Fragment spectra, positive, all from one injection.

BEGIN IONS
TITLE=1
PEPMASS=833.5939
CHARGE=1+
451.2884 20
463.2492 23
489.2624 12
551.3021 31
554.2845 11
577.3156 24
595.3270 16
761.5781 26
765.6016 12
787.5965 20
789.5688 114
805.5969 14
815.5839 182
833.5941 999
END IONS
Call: Mass differences fit H2O to 815.5839. It comes off at 13.5 min.

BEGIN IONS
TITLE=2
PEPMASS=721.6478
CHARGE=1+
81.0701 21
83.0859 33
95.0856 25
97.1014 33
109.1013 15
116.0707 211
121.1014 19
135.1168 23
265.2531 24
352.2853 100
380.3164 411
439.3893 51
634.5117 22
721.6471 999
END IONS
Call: Candidate ion formulas, none certain: C44H85N2O5+, score 0.20. Fragments with one fitting formula: 135.1168 C10H15+, 116.0707 C5H10NO2+, 97.1014 C7H13+, 95.0856 C7H11+, 83.0859 C6H11+, 81.0701 C6H9+. It comes off at 13.5 min.

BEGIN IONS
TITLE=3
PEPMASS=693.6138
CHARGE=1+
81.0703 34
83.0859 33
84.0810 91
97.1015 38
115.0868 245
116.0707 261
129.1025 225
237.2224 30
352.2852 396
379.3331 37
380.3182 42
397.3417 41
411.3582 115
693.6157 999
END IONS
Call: C42H81N2O5+; most likely C42H80N2O5 as [M+H]+. No structure assigned. Estimated probability 0.83. It comes off at 13.5 min.
Structure candidates for C42H80N2O5 [M+H]+, most likely first: CCCCCCCCC=CCCCCCCCC(=O)OC(CCCCCCCCCC)CCCCCCCC(=O)NC(CCCN)C(=O)O (6%) | CCCCCCCCCCCCCCCC(CC(=O)NC(CCCN)C(=O)O)OC(=O)CCCCCCCCCC1CC1CCCCCC (6%) | CCCCCCCCCC=CCCCCCCCC(=O)OC(CCCCCCCCC)CCCCCCCC(=O)NC(CCCN)C(=O)O (4%) | not listed (84%)
Peak formulas, by exact mass: 693.6157: C42H81N2O5+ precursor | 411.3582: C24H47N2O3+ | 397.3417: C23H45N2O3+ | 380.3182: C26H40N2+• | 379.3331: C23H43N2O2+ | 352.2852: C21H38NO3+ | 237.2224: C16H29O+ | 129.1025: C6H13N2O+ | 116.0707: C5H10NO2+ | 115.0868: C5H11N2O+ | 97.1015: C7H13+ | 84.0810: C5H10N+ | 83.0859: C6H11+ | 81.0703: C6H9+

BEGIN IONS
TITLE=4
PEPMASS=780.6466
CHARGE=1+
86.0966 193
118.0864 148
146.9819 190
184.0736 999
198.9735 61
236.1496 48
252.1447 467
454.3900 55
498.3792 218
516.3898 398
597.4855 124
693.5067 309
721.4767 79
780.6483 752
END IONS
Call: Fragments with one fitting formula: 118.0864 C5H12NO2+, 86.0966 C5H12N+. It comes off at 13.7 min.

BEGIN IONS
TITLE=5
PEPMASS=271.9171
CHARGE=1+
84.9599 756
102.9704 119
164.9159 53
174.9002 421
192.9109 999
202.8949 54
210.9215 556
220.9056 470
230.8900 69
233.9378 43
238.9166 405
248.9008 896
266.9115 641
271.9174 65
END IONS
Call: Likely inorganic or metal-containing ion. Estimated probability 0.80. It comes off at 13.9 min.

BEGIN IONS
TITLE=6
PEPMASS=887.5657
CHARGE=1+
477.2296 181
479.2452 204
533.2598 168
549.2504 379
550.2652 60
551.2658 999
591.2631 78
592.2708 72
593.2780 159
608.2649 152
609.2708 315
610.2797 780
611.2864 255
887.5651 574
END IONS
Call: C55H75N4O6+; most likely C55H74N4O6 as [M+H]+. No structure assigned. Estimated probability 0.72. It comes off at 13.5 min.
Peak formulas, by exact mass: 887.5651: C55H75N4O6+ precursor | 611.2864: C35H39N4O6+ | 610.2797: C35H38N4O6+• | 609.2708: C35H37N4O6+ | 608.2649: C35H36N4O6+• | 593.2780: C35H37N4O5+ | 592.2708: C37H38NO6+ | 591.2631: C35H35N4O5+ | 551.2658: C33H35N4O4+ | 549.2504: C33H33N4O4+

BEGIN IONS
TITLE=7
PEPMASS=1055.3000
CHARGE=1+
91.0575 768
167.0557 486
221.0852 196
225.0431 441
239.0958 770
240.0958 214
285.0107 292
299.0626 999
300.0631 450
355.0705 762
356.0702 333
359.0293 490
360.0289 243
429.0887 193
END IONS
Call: Likely siloxane background ion. Estimated probability 0.95. It comes off at 13.6 min.

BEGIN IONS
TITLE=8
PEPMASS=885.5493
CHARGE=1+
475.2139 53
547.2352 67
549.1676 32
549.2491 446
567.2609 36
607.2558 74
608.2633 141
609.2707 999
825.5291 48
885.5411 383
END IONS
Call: Ion formula probably C55H73N4O6+. A better scan would help confirm this. Estimated probability 0.64. It comes off at 13.6 min.
Structure candidates for C55H72N4O6 [M+H]+, most likely first: Pheophytin-b, C=Cc1c(C)c2cc3nc(c4c5[nH]c(cc6nc(cc1[nH]2)C(C=O)=C6CC)c(C)c5C(=O)C4C(=O)OC)C(CCC(=O)OCC=C(C)CCCC(C)CCCC(C)CCCC(C)C)C3C (35%) | not listed (65%)
Peak formulas, by exact mass: 825.5291: C53H69N4O4+ loss of C2H4O2 | 609.2707: C35H37N4O6+ | 608.2633: C35H36N4O6+• | 607.2558: C35H35N4O6+ | 549.2491: C33H33N4O4+ | 547.2352: C33H31N4O4+

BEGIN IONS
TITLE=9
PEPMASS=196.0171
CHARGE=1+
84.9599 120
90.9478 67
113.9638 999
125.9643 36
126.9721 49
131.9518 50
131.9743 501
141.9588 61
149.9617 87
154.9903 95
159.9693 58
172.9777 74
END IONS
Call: Likely inorganic or metal-containing ion. Estimated probability 0.80. It comes off at 13.8 min.

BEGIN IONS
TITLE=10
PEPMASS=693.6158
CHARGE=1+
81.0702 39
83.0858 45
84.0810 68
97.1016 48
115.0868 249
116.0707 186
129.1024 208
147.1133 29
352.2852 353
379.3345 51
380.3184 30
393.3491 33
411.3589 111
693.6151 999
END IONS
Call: C42H81N2O5+; most likely C42H80N2O5 as [M+H]+. No structure assigned. Estimated probability 0.83. It comes off at 13.5 min.
Structure candidates for C42H80N2O5 [M+H]+, most likely first: CCCCCCCCC=CCCCCCCCC(=O)OC(CCCCCCCCCC)CCCCCCCC(=O)NC(CCCN)C(=O)O (6%) | CCCCCCCCCCCCCCCC(CC(=O)NC(CCCN)C(=O)O)OC(=O)CCCCCCCCCC1CC1CCCCCC (6%) | CCCCCCCCCC=CCCCCCCCC(=O)OC(CCCCCCCCC)CCCCCCCC(=O)NC(CCCN)C(=O)O (4%) | not listed (84%)
Peak formulas, by exact mass: 693.6151: C42H81N2O5+ precursor | 411.3589: C24H47N2O3+ | 393.3491: C24H45N2O2+ | 352.2852: C21H38NO3+ | 147.1133: C6H15N2O2+ | 129.1024: C6H13N2O+ | 116.0707: C5H10NO2+ | 115.0868: C5H11N2O+ | 97.1016: C7H13+ | 84.0810: C5H10N+ | 83.0858: C6H11+ | 81.0702: C6H9+

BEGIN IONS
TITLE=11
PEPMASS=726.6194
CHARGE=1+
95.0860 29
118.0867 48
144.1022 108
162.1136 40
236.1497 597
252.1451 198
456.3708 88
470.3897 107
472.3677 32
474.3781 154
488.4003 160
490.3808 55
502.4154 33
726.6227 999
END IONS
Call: Fragments with one fitting formula: 144.1022 C7H14NO2+, 118.0867 C5H12NO2+. It comes off at 13.5 min.

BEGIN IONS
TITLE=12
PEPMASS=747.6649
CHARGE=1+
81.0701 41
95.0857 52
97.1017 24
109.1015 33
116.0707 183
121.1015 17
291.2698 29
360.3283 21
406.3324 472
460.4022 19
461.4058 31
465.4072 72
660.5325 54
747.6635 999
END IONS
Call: Fragments with one fitting formula: 116.0707 C5H10NO2+, 109.1015 C8H13+, 97.1017 C7H13+, 95.0857 C7H11+, 81.0701 C6H9+. It comes off at 13.7 min.

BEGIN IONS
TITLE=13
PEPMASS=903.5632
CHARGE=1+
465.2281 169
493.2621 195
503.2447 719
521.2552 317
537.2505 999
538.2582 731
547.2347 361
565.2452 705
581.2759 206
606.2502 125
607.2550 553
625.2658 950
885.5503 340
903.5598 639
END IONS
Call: C55H75N4O7+; most likely C55H74N4O7 as [M+H]+. No structure assigned. Likely class: Tetrapyrroles and derivatives. Estimated probability 0.73. It comes off at 13.6 min.
Structure candidates for C55H74N4O7 [M+H]+, most likely first: C=Cc1c(C)c2cc3nc(c4c5nc(cc6[nH]c(cc1[nH]2)c(C)c6CC)C(C)=C5C(=O)OC4(O)C(=O)OC)C(CCC(=O)OCC=C(C)CCCC(C)CCCC(C)CCCC(C)C)C3C (36%) | not listed (64%)
Peak formulas, by exact mass: 903.5598: C55H75N4O7+ precursor | 885.5503: C55H73N4O6+ loss of H2O | 625.2658: C35H37N4O7+ | 607.2550: C35H35N4O6+ | 606.2502: C37H36NO7+ | 581.2759: C34H37N4O5+ | 565.2452: C33H33N4O5+ | 547.2347: C33H31N4O4+ | 538.2582: C34H36NO5+ | 537.2505: C32H33N4O4+

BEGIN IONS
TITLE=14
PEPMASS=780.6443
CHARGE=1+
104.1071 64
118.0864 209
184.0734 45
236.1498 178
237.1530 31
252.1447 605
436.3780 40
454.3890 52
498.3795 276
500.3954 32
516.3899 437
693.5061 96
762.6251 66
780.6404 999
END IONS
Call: Fragments with one fitting formula: 118.0864 C5H12NO2+, 104.1071 C5H14NO+. It comes off at 13.4 min.

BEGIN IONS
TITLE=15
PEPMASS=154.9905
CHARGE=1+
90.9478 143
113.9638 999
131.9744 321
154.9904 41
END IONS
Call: Likely inorganic or metal-containing ion. Estimated probability 0.80. It comes off at 13.8 min.

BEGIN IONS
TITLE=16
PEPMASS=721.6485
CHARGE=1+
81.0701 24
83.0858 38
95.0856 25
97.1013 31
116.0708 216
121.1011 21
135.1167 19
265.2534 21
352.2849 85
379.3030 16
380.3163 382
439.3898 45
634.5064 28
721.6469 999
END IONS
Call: Candidate ion formulas, none certain: C44H85N2O5+, score 0.18. Fragments with one fitting formula: 121.1011 C9H13+, 116.0708 C5H10NO2+, 97.1013 C7H13+, 95.0856 C7H11+, 83.0858 C6H11+, 81.0701 C6H9+. It comes off at 13.6 min.

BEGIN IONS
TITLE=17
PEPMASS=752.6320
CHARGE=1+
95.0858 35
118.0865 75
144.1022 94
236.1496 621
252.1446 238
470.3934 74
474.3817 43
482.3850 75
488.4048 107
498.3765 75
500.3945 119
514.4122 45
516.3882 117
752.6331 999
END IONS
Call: Fragments with one fitting formula: 144.1022 C7H14NO2+, 118.0865 C5H12NO2+, 95.0858 C7H11+. It comes off at 13.5 min.

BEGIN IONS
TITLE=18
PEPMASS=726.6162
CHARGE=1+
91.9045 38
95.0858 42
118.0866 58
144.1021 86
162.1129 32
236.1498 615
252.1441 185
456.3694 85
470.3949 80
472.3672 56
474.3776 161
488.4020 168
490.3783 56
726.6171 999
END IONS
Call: Fragments with one fitting formula: 162.1129 C7H16NO3+, 144.1021 C7H14NO2+, 118.0866 C5H12NO2+, 95.0858 C7H11+. It comes off at 13.6 min.

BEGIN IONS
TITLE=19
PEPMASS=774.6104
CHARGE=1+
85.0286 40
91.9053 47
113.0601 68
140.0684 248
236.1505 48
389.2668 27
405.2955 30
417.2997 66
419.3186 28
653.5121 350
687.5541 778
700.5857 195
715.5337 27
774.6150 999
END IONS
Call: Fragments with one fitting formula: 113.0601 C6H9O2+, 85.0286 C4H5O2+. It comes off at 13.5 min.

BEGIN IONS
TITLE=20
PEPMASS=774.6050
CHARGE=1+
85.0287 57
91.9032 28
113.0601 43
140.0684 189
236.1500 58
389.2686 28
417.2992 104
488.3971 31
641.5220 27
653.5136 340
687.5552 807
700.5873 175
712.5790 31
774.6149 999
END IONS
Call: Fragments with one fitting formula: 113.0601 C6H9O2+, 85.0287 C4H5O2+. It comes off at 13.6 min.

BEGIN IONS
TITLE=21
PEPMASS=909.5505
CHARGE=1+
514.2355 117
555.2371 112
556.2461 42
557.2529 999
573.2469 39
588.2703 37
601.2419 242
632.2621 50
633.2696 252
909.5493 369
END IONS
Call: Ion formula probably C55H74N4NaO6+. A better scan would help confirm this. Estimated probability 0.73. It comes off at 13.5 min.
Peak formulas, by exact mass: 909.5493: C55H74N4NaO6+ precursor | 601.2419: C34H34N4NaO5+

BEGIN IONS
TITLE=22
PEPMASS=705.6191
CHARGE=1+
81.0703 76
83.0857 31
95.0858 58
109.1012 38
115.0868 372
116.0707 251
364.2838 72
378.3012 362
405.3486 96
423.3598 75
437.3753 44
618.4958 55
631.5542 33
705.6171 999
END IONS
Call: Fragments with one fitting formula: 116.0707 C5H10NO2+, 115.0868 C5H11N2O+, 109.1012 C8H13+, 95.0858 C7H11+, 83.0857 C6H11+, 81.0703 C6H9+. It comes off at 13.6 min.

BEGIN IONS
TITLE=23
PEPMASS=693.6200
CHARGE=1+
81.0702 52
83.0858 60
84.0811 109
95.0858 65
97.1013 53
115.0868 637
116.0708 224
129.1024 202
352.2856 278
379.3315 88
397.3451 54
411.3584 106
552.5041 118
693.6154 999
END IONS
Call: Fragments with one fitting formula: 129.1024 C6H13N2O+, 116.0708 C5H10NO2+, 115.0868 C5H11N2O+, 97.1013 C7H13+, 95.0858 C7H11+, 84.0811 C5H10N+, 83.0858 C6H11+, 81.0702 C6H9+. Possible markers: 84.0811 (lysine or pipecolate immonium). It comes off at 13.7 min.

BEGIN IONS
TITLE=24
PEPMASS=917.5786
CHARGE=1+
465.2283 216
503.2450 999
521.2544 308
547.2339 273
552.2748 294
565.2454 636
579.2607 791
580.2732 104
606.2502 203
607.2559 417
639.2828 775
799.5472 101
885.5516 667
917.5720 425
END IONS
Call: Ion formula probably C56H77N4O7+. Estimated probability 0.54. It comes off at 13.6 min.
Structure candidates for C56H76N4O7 [M+H]+, most likely first: C=Cc1c(C)c2cc3nc(c4c5nc(cc6[nH]c(cc1[nH]2)c(C)c6CC)C(C)=C5C(=O)OC4(OC)C(=O)OC)C(CCC(=O)OCC=C(C)CCCC(C)CCCC(C)CCCC(C)C)C3C (27%) | C=Cc1c2[nH]c(c1C)C=C1N=C(C(=C(O)C(=O)OC)C3=NC(=CC4=NC(=C2)C(C)=C4CC)C(C)=C3C(=O)OC)C(CCC(=O)OCC=C(C)CCCC(C)CCCC(C)CCCC(C)C)C1C (4%) | not listed (69%)
Peak formulas, by exact mass: 917.5720: C56H77N4O7+ precursor | 885.5516: C55H73N4O6+ loss of CH4O | 799.5472: C49H73N3O6+• | 639.2828: C36H39N4O7+ | 607.2559: C35H35N4O6+ | 606.2502: C37H36NO7+ | 579.2607: C34H35N4O5+ | 565.2454: C33H33N4O5+ | 552.2748: C35H38NO5+ | 547.2339: C33H31N4O4+

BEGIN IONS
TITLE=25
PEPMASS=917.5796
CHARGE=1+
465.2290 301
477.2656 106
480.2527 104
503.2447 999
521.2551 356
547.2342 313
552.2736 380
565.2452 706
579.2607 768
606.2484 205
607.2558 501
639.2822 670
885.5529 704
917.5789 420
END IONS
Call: Ion formula probably C56H77N4O7+. Estimated probability 0.54. It comes off at 13.5 min.
Structure candidates for C56H76N4O7 [M+H]+, most likely first: C=Cc1c(C)c2cc3nc(c4c5nc(cc6[nH]c(cc1[nH]2)c(C)c6CC)C(C)=C5C(=O)OC4(OC)C(=O)OC)C(CCC(=O)OCC=C(C)CCCC(C)CCCC(C)CCCC(C)C)C3C (27%) | C=Cc1c2[nH]c(c1C)C=C1N=C(C(=C(O)C(=O)OC)C3=NC(=CC4=NC(=C2)C(C)=C4CC)C(C)=C3C(=O)OC)C(CCC(=O)OCC=C(C)CCCC(C)CCCC(C)CCCC(C)C)C1C (4%) | not listed (69%)
Peak formulas, by exact mass: 917.5789: C56H77N4O7+ precursor | 885.5529: C55H73N4O6+ loss of CH4O | 639.2822: C36H39N4O7+ | 607.2558: C35H35N4O6+ | 606.2484: C37H36NO7+ | 579.2607: C34H35N4O5+ | 565.2452: C33H33N4O5+ | 547.2342: C33H31N4O4+ | 480.2527: C32H34NO3+

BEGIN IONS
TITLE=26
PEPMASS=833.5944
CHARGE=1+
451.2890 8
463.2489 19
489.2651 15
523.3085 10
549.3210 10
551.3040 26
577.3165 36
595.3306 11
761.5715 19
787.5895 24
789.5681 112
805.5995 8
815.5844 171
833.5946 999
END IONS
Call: Mass differences fit H2O to 815.5844, CH2O2 to 787.5895. It comes off at 13.6 min.

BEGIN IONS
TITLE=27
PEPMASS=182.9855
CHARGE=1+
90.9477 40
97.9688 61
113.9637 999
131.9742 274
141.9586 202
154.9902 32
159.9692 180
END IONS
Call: Likely inorganic or metal-containing ion. Estimated probability 0.80. It comes off at 13.8 min.

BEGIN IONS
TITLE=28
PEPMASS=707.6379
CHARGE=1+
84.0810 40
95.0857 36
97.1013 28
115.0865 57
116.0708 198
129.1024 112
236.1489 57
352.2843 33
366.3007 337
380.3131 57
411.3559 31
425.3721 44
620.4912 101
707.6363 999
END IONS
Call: Fragments with one fitting formula: 129.1024 C6H13N2O+, 116.0708 C5H10NO2+, 115.0865 C5H11N2O+, 97.1013 C7H13+, 95.0857 C7H11+, 84.0810 C5H10N+. It comes off at 13.5 min.

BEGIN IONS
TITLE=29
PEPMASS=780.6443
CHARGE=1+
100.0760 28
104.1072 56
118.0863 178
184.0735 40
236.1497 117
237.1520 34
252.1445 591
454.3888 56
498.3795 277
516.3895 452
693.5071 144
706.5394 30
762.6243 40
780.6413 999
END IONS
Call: Fragments with one fitting formula: 118.0863 C5H12NO2+, 104.1072 C5H14NO+. It comes off at 13.5 min.

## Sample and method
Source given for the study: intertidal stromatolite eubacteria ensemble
Instrument: Q Exactive
Study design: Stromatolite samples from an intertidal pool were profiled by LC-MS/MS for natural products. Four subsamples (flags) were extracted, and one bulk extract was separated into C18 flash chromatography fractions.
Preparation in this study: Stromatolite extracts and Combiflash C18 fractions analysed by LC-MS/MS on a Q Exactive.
Sample: flag: 10; setting: intertidal pool; material: stromatolite
Study: South African Stromatolites 03/18 Scoenmakerskop
Repository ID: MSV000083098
